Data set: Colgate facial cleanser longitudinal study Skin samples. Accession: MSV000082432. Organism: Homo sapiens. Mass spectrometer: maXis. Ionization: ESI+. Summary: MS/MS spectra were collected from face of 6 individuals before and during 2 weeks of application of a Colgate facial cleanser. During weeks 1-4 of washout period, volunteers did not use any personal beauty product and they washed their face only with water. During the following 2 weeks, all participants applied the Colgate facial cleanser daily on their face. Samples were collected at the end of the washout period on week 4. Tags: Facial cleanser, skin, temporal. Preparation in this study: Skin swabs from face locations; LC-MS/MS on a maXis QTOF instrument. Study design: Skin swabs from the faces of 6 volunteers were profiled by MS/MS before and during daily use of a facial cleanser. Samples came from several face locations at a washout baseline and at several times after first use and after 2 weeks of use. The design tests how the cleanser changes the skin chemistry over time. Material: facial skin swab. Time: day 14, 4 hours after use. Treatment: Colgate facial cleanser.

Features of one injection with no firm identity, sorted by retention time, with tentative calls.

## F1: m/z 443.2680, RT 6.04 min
  363.310 [100] <C20H43O5+ (SO3 lost)>
  195.122 [31] <C8H19O5+>
  364.315 [23]
  257.249 [7] <C16H33O2+ (C4H10O6S lost)>
  133.090 [4]
  89.062 [4]
  162.104 [4]
  365.310 [4]
  112.086 [4]
  244.158 [4]
  177.120 [3]
  192.033 [3]
  123.956 [3]
  395.352 [3]
Result: Likely CCCCCCCCCCCCOCCOCCOCCOCCOS(=O)(=O)O or a close isomer (C20H42O8S, [M+H]+). Class: Organic sulfuric acids and derivatives.
Structure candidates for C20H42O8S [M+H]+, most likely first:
- 0.72 CCCCCCCCCCCCOCCOCCOCCOCCOS(=O)(=O)O
- 0.28 other

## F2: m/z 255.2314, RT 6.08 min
  237.221 [100] <C16H29O+ (H2O lost)>
  255.234 [48] <C16H31O2+ (precursor)>
  219.210 [45] <C16H27+ (2 H2O lost)>
  149.132 [18]
  220.214 [18]
  238.225 [16]
  171.138 [14] <C10H19O2+ (C6H12 lost)>
  129.091 [13] <C7H13O2+ (C9H18 lost)>
  167.144 [12] <C11H19O+ (C5H12O lost)>
  81.071 [11] <C6H9+ (C10H22O2 lost)>
  163.148 [11]
  135.116 [10] <C10H15+ (C6H16O2 lost)>
  185.154 [10] <C11H21O2+ (C5H10 lost)>
  115.076 [9] <C6H11O2+ (C10H20 lost)>
Result: Probably FA 16:1, C16H30O2, as [M+H]+.

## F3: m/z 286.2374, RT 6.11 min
  76.038 [100] <C2H6NO2+>
  286.236 [99] <C16H32NO3+ (precursor)>
  211.205 [73] <C14H27O+ (C2H5NO2 lost)>
  212.205 [12]
  85.104 [11]
  109.104 [11]
  111.118 [11]
  284.332 [11]
  95.083 [11]
  268.228 [7] <C16H30NO2+ (H2O lost)>
  225.225 [7]
  267.236 [6]
  125.134 [5]
  242.242 [5]
Result: Tentatively Gly-C14:0, CCCCCCCCCCCCCC(=O)NCC(=O)O or a related isomer (C16H31NO3, [M+H]+). Class: Carboxylic acids and derivatives. A better scan would help confirm this.
Structure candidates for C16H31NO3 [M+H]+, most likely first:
- 0.53 Gly-C14:0, CCCCCCCCCCCCCC(=O)NCC(=O)O
- 0.47 other

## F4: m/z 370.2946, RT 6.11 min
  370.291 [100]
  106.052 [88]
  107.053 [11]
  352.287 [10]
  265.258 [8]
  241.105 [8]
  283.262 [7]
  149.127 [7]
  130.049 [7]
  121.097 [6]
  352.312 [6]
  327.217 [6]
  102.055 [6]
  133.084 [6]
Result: Fragments with one fitting formula: 121.097 C4H13N2O2+, 102.055 C4H8NO2+.

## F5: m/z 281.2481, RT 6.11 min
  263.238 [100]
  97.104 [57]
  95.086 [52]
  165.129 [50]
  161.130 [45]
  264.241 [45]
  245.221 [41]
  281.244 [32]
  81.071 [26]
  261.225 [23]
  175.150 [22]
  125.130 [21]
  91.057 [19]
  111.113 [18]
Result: A weak lead: FA 18:2, C18H32O2, [M+H]+. Some main peaks are unassigned, so the spectrum may be mixed.

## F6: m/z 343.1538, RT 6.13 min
  163.075 [100] <C10H11O2+ (C10H12O3 lost)>
  105.033 [23] <C7H5O+>
  106.050 [22]
  341.349 [16]
  296.298 [10]
  164.077 [9]
  341.270 [6]
  99.083 [4]
  250.228 [4]
  163.111 [4]
  81.071 [3]
  165.080 [3]
  123.115 [3]
  242.100 [3]
Result: [M+H]+ of C20H22O5; best candidate, uncertain: Di(propylene glycol) dibenzoate, CC(COCC(C)OC(=O)c1ccccc1)OC(=O)c1ccccc1. Class: Benzene and substituted derivatives.
Structure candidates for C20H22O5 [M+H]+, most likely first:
- 0.52 Di(propylene glycol) dibenzoate, CC(COCC(C)OC(=O)c1ccccc1)OC(=O)c1ccccc1
- 0.08 2-(2-benzoyloxypropoxy)propyl benzoate, CC(COC(=O)c1ccccc1)OCC(C)OC(=O)c1ccccc1
- 0.06 3-(3-benzoyloxypropoxy)propyl benzoate, O=C(OCCCOCCCOC(=O)c1ccccc1)c1ccccc1
- 0.34 other

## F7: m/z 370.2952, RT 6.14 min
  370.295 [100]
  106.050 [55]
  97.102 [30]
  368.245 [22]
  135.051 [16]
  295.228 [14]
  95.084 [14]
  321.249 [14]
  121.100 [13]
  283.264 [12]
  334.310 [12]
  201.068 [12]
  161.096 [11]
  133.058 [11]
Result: Ion formula probably C21H40NO4+.

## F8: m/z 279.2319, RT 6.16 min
  279.232 [100] <C18H31O2+ (precursor)>
  261.223 [26] <C18H29O+ (H2O lost)>
  167.108 [22]
  107.086 [19] <C8H11+ (C10H20O2 lost)>
  219.211 [18] <C16H27+ (C2H4O2 lost)>
  93.069 [17] <C7H9+ (C11H22O2 lost)>
  181.123 [11] <C11H17O2+ (C7H14 lost)>
  95.086 [9] <C7H11+ (C11H20O2 lost)>
  149.095 [9] <C10H13O+ (C8H18O lost)>
  245.226 [9]
  243.208 [9]
  163.111 [8] <C11H15O+ (C7H16O lost)>
  91.053 [7] <C7H7+ (C11H24O2 lost)>
  117.068 [7]
Result: A weak lead: FA 18:3, C18H30O2, [M+H]+.

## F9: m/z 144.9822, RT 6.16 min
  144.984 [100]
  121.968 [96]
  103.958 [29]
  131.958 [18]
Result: Likely iron adduct ion: FeC3H7NO2+.

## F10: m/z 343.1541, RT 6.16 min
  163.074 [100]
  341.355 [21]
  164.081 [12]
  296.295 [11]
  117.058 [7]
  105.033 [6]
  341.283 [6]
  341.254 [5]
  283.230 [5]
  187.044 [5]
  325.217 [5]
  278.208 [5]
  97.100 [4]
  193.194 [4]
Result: The ion is C20H23O5+.

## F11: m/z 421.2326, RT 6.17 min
  421.233 [100] <C18H39NaO7P+ (precursor)>
  321.146 [12] <C12H27NaO6P+ (C6H12O lost)>
  221.058 [4]
  322.143 [3]
  146.984 [3] <C4H4O4P+>
  419.280 [2]
  419.179 [2]
  156.078 [1]
  95.068 [1]
  97.100 [1] <C7H13+>
  284.187 [1]
  407.256 [1]
  194.201 [1]
  125.075 [1]
Result: [M+Na]+ of C18H39O7P; best candidate, uncertain: Tri(butoxyethyl)phosphate, CCCCOCCOP(=O)(OCCOCCCC)OCCOCCCC. Class: Organic phosphoric acids and derivatives.
Structure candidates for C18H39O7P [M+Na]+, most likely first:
- 0.67 Tri(butoxyethyl)phosphate, CCCCOCCOP(=O)(OCCOCCCC)OCCOCCCC
- 0.33 other

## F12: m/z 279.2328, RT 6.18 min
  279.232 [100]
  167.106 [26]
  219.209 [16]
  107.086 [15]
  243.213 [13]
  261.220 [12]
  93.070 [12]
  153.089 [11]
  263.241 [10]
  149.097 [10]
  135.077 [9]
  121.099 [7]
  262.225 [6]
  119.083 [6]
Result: The ion is C18H31O2+.

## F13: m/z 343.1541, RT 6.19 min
  163.075 [100] <C10H11O2+ (C10H12O3 lost)>
  341.351 [20]
  324.327 [14]
  164.079 [9]
  101.016 [9]
  341.271 [8]
  296.294 [8]
  95.086 [8] <C7H11+>
  280.299 [6]
  240.231 [6]
  187.094 [6]
  235.231 [5]
  207.136 [5] <C13H19O2+ (C7H4O3 lost)>
  187.134 [5]
Result: [M+H]+ of C20H22O5; best candidate, uncertain: Di(propylene glycol) dibenzoate, CC(COCC(C)OC(=O)c1ccccc1)OC(=O)c1ccccc1.
Structure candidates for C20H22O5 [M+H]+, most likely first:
- 0.70 Di(propylene glycol) dibenzoate, CC(COCC(C)OC(=O)c1ccccc1)OC(=O)c1ccccc1
- 0.03 2-(2-benzoyloxypropoxy)propyl benzoate, CC(COC(=O)c1ccccc1)OCC(C)OC(=O)c1ccccc1
- 0.27 other

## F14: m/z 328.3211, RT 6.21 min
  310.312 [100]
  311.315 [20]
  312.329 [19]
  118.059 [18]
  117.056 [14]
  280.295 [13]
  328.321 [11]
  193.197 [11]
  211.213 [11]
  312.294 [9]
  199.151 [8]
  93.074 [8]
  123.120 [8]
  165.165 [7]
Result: Ion C20H42NO2+, likely [M+H]+ of C20H41NO2; structure open.

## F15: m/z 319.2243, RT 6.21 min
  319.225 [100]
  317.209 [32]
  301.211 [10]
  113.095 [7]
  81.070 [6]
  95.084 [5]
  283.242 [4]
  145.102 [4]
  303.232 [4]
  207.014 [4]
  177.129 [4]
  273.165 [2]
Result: Ion formula probably C20H31O3+. A better scan would help confirm this.
